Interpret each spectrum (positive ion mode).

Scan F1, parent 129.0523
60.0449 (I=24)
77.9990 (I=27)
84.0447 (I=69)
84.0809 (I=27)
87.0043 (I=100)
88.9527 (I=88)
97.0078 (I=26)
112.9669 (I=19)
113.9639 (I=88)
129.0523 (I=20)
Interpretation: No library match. No formula scored well. Neutral losses: C3H6 to 87.0043. Low-mass fragments fit 84.0447 C4H6NO+, 60.0449 C2H6NO+. Elutes at 3.4 min.

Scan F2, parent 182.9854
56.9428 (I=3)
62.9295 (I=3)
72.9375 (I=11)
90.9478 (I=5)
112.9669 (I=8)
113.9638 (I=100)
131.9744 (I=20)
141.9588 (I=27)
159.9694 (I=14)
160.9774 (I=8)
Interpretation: Likely inorganic or metal-containing ion. Elutes at 3.3 min.

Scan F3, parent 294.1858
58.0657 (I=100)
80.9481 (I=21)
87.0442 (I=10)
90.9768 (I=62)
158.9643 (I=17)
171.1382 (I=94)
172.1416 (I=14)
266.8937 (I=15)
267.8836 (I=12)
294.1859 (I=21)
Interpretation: The ion is C20H24NO+. This scan alone may not settle the call. Some main peaks are unassigned, so the spectrum may be mixed. Elutes at 3.3 min.

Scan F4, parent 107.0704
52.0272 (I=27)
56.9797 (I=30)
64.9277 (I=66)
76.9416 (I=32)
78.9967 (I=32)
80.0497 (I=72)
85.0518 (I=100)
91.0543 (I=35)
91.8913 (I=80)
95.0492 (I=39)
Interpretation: C4H11O3+; most likely C4H10O3 as [M+H]+. No structure assigned. Some main peaks are unassigned, so the spectrum may be mixed. Elutes at 3.4 min.

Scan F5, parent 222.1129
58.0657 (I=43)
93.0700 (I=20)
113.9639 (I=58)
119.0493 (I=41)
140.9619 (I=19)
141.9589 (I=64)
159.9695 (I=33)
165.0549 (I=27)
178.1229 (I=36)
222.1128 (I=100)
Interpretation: Main product ions: 119.0493 C8H7O+, 58.0657 C3H8N+. Tentative composition C12H16NO3+. Elutes at 3.4 min.

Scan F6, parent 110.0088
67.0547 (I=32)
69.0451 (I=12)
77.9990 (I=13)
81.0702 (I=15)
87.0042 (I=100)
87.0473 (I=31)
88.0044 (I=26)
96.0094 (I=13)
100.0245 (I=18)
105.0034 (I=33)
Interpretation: Probably not a sample metabolite as such: magnesium adduct ion, MgC3H4NO2+. This scan alone may not settle the call. Elutes at 3.3 min.

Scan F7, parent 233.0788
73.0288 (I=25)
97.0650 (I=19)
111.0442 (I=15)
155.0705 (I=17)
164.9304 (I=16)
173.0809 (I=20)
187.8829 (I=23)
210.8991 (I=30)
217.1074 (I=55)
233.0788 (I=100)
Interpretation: The ion is C11H14NaO4+. Another ion of the same compound would help confirm this. Elutes at 3.3 min.

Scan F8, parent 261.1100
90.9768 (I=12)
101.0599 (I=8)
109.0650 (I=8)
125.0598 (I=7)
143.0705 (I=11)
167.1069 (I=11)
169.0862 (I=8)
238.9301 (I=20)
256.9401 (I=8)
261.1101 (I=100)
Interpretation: C13H18NaO4+; most likely C13H18O4 as [M+Na]+. No structure assigned. Another ion of the same compound would help confirm this. Elutes at 3.3 min.

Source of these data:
Acquired on: Q Exactive
Preparation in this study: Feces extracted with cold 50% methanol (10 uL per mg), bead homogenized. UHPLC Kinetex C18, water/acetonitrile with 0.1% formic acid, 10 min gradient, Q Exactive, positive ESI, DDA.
Method: C18 positive mode DDA Q Exactive
Run type: pooled QC
Study: Maternal Infant Mouse Antibiotics
